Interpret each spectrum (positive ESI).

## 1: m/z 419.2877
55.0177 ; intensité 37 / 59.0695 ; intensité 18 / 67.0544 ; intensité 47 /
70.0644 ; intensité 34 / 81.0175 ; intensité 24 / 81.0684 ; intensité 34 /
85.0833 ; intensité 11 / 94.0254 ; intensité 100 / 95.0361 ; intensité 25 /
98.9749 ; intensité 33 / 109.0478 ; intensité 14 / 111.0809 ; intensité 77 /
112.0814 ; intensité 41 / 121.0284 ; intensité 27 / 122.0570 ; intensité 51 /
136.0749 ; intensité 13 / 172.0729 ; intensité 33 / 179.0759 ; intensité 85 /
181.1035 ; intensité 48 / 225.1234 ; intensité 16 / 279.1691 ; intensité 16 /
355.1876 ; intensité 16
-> By mass alone: 111.0809 C7H11O+, 70.0644 C4H8N+, 67.0544 C5H7+, 55.0177 C3H3O+. Possible markers: 70.0644 (proline immonium). Retention time: 468 s.

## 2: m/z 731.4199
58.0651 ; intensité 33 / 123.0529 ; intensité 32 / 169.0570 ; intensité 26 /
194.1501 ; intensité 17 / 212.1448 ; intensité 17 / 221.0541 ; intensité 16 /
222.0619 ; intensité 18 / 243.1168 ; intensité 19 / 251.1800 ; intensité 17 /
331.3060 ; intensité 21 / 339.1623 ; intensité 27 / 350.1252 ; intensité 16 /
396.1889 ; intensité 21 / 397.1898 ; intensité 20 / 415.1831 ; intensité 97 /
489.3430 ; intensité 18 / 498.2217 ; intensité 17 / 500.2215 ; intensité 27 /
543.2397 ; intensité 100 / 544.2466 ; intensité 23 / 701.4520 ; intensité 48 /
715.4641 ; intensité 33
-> By mass alone: 58.0651 C3H8N+. Retention time: 469 s.

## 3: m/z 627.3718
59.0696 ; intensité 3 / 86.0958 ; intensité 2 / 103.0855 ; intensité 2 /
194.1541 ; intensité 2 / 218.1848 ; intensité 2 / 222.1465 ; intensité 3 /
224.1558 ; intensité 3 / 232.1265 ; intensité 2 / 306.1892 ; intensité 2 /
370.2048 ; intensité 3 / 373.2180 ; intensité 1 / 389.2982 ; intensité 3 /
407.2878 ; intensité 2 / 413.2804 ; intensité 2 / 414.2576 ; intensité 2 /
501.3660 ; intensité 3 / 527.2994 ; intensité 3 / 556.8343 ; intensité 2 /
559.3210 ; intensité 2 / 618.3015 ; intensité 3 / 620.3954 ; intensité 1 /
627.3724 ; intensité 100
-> By mass alone: 103.0855 C4H11N2O+, 86.0958 C5H12N+. Possible markers: 86.0958 (leucine or isoleucine immonium). Retention time: 470 s.

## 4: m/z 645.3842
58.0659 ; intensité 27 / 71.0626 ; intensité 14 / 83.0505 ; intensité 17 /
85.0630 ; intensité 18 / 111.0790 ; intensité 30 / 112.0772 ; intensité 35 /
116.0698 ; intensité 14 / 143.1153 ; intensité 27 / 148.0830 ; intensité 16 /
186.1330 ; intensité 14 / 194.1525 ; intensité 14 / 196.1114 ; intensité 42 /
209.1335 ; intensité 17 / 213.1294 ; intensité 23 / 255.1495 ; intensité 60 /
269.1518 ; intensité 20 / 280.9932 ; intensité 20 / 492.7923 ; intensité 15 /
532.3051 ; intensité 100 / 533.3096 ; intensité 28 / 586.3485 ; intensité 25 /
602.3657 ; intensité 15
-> By mass alone: 116.0698 C5H10NO2+, 58.0659 C3H8N+. Retention time: 472 s.

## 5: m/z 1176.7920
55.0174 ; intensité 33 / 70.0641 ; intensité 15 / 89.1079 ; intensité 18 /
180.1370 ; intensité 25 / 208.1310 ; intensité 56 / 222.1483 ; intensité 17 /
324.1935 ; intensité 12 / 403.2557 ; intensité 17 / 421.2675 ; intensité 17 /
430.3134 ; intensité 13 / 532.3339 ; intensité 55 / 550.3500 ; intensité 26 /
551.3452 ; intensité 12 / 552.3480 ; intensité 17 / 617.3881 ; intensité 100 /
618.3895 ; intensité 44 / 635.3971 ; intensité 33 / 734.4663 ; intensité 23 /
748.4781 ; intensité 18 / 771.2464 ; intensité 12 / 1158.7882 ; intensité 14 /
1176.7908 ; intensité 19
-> By mass alone: 89.1079 C4H13N2+, 70.0641 C4H8N+, 55.0174 C3H3O+. Possible markers: 70.0641 (proline immonium). Retention time: 473 s.

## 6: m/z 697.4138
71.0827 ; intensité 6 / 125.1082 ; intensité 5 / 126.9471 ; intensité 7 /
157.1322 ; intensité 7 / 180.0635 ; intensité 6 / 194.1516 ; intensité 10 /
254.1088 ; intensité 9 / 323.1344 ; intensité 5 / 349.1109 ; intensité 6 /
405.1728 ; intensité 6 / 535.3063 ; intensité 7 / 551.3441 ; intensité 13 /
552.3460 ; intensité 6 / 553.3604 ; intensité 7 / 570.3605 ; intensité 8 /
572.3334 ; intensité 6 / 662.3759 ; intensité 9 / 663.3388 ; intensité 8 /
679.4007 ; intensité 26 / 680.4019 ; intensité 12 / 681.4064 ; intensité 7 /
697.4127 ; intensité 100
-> Precursor loses H2O to 679.4007, H2O + NH3 to 662.3759. Retention time: 473 s.

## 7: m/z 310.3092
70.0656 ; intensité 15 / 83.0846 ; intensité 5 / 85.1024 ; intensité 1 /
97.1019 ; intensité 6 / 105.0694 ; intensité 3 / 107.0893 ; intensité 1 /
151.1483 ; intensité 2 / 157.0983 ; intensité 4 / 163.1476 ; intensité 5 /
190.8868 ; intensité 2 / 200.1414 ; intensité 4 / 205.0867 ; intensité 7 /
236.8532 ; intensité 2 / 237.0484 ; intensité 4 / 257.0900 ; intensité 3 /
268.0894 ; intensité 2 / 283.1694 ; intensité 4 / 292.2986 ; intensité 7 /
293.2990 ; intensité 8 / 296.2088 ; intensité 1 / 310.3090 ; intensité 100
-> Tentative composition C20H40NO+. Retention time: 477 s.
Peak assignments: 70.0656: C4H8N+ | 83.0846: C6H11+ | 97.1019: C7H13+ | 105.0694: C8H9+ | 151.1483: C11H19+ | 163.1476: C12H19+ | 292.2986: C20H38N+ (H2O lost) | 310.3090: C20H40NO+ (precursor)

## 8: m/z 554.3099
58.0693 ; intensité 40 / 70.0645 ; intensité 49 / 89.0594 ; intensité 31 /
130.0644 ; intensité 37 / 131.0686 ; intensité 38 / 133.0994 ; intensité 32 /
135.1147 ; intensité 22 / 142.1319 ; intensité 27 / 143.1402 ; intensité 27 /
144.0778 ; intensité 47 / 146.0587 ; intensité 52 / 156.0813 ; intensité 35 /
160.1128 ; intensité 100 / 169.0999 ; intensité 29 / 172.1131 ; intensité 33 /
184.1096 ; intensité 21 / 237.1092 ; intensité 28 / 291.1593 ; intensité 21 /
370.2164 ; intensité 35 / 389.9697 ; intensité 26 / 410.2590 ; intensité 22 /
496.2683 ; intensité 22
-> By mass alone: 160.1128 C11H14N+, 156.0813 C11H10N+, 130.0644 C9H8N+, 89.0594 C4H9O2+, 70.0645 C4H8N+. Possible markers: 130.0644 (indole methylene), 89.0594 (polyethylene glycol unit), 70.0645 (proline immonium). Retention time: 477 s.

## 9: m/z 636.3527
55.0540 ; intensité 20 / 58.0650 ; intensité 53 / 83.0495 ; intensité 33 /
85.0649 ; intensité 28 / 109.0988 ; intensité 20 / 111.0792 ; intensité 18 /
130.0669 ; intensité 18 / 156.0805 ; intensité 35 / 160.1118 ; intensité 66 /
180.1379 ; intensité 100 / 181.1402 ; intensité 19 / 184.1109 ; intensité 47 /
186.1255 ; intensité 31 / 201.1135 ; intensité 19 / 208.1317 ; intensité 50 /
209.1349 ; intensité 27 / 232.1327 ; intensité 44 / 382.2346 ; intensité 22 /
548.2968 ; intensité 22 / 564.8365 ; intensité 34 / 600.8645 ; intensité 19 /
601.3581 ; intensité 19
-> By mass alone: 160.1118 C11H14N+, 156.0805 C11H10N+, 83.0495 C5H7O+, 58.0650 C3H8N+, 55.0540 C4H7+. Retention time: 480 s.

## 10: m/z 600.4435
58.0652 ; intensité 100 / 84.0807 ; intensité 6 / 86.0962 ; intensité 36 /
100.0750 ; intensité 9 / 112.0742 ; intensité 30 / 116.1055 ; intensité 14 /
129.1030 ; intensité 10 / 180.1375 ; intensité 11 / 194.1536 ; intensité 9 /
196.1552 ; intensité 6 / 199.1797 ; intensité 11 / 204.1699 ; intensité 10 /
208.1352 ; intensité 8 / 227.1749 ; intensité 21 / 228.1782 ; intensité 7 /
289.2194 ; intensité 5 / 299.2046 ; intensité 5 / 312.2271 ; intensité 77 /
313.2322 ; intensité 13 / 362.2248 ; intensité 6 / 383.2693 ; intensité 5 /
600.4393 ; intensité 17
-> By mass alone: 129.1030 C6H13N2O+, 86.0962 C5H12N+, 84.0807 C5H10N+, 58.0652 C3H8N+. Possible markers: 86.0962 (leucine or isoleucine immonium). Retention time: 481 s.

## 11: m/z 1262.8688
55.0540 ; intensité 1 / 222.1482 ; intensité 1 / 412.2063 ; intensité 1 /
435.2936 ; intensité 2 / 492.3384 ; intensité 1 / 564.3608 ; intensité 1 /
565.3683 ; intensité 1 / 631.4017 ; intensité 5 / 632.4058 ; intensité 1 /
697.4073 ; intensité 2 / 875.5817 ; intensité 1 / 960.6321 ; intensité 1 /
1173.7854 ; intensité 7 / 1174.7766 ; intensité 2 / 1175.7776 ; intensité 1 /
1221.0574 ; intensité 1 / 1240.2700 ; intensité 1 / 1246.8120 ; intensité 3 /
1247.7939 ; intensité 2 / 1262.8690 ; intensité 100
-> Tentative composition C64H116N11O14+. Retention time: 481 s.
Peak assignments: 55.0540: C4H7+ | 222.1482: C13H20NO2+ | 1173.7854: C60H105N10O13+ (C4H11NO lost) | 1174.7766: C59H104N11O13+ (C5H12O lost) | 1175.7776: C60H105N9O14+• | 1262.8690: C64H116N11O14+ (precursor)
Structure candidates for C64H115N11O14 [M+H]+, most likely first: oxeclosporin, CC=CCC(C)C(O)C1C(=O)NC(CC)C(=O)N(C)CC(=O)N(C)C(CC(C)C)C(=O)NC(C(C)C)C(=O)N(C)C(CC(C)C)C(=O)NC(C)C(=O)NC(COCCO)C(=O)N(C)C(CC(C)C)C(=O)N(C)C(CC(C)C)C(=O)N(C)C(C(C)C)C(=O)N1C (0.17) | CC=CCC(C)C(O)C1C(=O)N(C)C(CC)C(=O)N(C)C(CO)C(=O)N(C)C(CC(C)(C)O)C(=O)NC(C(C)C)C(=O)N(C)C(CC(C)C)C(=O)NC(C)C(=O)NC(C)C(=O)N(C)C(CC(C)C)C(=O)N(C)C(CC(C)C)C(=O)N(C)C(C(C)C)C(=O)N1C (0.08) | CC=CCC(C)C(O)C1C(=O)NC(CC)C(=O)N(C)C(OCCO)C(=O)N(C)C(CC(C)C)C(=O)NC(C(C)C)C(=O)N(C)C(CC(C)C)C(=O)NC(C)C(=O)NC(C)C(=O)N(C)C(CC(C)C)C(=O)N(C)C(CC(C)C)C(=O)N(C)C(C(C)C)C(=O)N1C (0.07) | CC=CCC(C)C(O)C1C(=O)NC(CC)C(=O)N(C)C(OCC)C(=O)N(C)C(CC(C)(C)O)C(=O)NC(C(C)C)C(=O)N(C)C(CC(C)C)C(=O)NC(C)C(=O)NC(C)C(=O)N(C)C(CC(C)C)C(=O)N(C)C(CC(C)C)C(=O)N(C)C(C(C)C)C(=O)N1C (0.06) | CC=CCC(C)C(O)C1C(=O)NC(CC)C(=O)N(C)C(CO)C(=O)N(C)C(CC(C)(C)OC)C(=O)NC(C(C)C)C(=O)N(C)C(CC(C)C)C(=O)NC(C)C(=O)NC(C)C(=O)N(C)C(CC(C)C)C(=O)N(C)C(CC(C)C)C(=O)N(C)C(C(C)C)C(=O)N1C (0.05) | not listed (0.57)

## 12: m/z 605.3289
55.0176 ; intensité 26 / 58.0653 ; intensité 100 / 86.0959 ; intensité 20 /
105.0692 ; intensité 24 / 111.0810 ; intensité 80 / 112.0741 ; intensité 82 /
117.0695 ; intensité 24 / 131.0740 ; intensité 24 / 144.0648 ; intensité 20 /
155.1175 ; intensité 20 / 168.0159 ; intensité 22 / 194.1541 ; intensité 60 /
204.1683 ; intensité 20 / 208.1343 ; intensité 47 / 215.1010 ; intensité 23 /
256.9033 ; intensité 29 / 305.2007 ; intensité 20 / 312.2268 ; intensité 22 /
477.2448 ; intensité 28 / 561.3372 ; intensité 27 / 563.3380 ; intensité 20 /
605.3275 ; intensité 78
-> Precursor loses CO2 to 561.3372. By mass alone: 144.0648 C6H10NO3+, 117.0695 C9H9+, 111.0810 C7H11O+, 105.0692 C8H9+, 86.0959 C5H12N+, 58.0653 C3H8N+, 55.0176 C3H3O+. Possible markers: 86.0959 (leucine or isoleucine immonium). Retention time: 482 s.

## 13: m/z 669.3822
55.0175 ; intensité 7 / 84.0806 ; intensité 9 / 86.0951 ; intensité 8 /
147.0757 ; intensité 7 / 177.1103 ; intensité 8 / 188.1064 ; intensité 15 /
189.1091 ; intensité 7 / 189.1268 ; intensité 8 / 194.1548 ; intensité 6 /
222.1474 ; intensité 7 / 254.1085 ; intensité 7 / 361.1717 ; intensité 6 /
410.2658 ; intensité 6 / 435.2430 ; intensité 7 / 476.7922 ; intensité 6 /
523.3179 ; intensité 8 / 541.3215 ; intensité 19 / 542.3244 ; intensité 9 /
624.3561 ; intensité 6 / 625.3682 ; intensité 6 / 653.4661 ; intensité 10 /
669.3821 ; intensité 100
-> By mass alone: 147.0757 C5H11N2O3+, 84.0806 C5H10N+, 55.0175 C3H3O+. Possible markers: 84.0806 (lysine or pipecolate immonium). Retention time: 486 s.

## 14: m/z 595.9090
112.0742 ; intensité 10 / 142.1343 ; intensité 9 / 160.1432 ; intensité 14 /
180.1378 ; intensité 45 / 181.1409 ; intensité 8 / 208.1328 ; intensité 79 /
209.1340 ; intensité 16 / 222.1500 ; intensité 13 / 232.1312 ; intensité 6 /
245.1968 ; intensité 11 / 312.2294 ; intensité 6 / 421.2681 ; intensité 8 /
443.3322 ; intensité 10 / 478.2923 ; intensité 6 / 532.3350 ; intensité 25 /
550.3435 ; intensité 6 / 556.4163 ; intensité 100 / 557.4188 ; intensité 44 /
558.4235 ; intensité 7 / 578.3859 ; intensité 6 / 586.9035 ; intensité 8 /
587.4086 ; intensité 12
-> By mass alone: 160.1432 C7H18N3O+. Retention time: 489 s.

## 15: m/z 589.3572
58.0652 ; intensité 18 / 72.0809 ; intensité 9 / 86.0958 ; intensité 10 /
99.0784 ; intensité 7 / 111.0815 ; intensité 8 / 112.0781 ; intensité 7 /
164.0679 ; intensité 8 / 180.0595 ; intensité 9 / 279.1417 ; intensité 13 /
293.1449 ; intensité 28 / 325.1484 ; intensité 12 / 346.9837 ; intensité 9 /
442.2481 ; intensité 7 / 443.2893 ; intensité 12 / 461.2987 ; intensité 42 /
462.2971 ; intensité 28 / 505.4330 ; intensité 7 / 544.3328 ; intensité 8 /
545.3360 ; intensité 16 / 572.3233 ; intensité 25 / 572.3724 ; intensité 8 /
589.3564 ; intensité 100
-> By mass alone: 86.0958 C5H12N+, 72.0809 C4H10N+, 58.0652 C3H8N+. Possible markers: 86.0958 (leucine or isoleucine immonium). Retention time: 491 s.

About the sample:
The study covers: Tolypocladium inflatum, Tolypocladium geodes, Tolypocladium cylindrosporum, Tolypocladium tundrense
Mass spectrometer: 6545 Q-TOF LC/MS
Preparation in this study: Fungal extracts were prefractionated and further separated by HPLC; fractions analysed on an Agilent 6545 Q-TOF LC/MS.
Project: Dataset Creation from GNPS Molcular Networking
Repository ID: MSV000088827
